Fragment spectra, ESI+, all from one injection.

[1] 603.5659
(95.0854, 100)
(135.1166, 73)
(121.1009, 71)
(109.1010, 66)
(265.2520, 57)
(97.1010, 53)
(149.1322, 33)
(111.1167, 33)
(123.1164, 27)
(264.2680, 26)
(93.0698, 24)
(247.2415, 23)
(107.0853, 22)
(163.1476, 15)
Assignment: Low-mass fragments fit 163.1476 C12H19+, 149.1322 C11H17+, 135.1166 C10H15+, 123.1164 C9H15+, 121.1009 C9H13+, 111.1167 C8H15+, 109.1010 C8H13+, 107.0853 C8H11+, 97.1010 C7H13+, 95.0854 C7H11+, 93.0698 C7H9+. Candidate ion formulas, none certain: C35H75N2O5+ 0.39. Observed at 69.1 min.

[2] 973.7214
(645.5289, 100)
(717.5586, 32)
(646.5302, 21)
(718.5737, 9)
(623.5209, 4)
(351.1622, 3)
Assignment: Best ion formula, uncertain: C63H98NaO6+. A better scan would help confirm this. Observed at 69.2 min.

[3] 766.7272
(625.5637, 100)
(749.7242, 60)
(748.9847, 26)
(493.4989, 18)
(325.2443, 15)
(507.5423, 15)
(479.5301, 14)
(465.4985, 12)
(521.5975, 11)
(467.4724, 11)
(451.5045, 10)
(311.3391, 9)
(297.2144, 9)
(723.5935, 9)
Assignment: Best ion formula, uncertain: C48H96NO5+. Observed at 69.2 min.
Assigned peaks: 493.4989: C33H65O2+

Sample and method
Organism or sample type: Mus musculus
MS platform: LTQ Orbitrap Velos
Sample metadata: extract: MPLEx chloroform/methanol, lipid phase; treatment: wild-type West Nile virus; material: brain cortex; method: LC-MS/MS lipidomics, positive mode, C18 150 mm; time: 1 days; strain: C57BL/6J
Project: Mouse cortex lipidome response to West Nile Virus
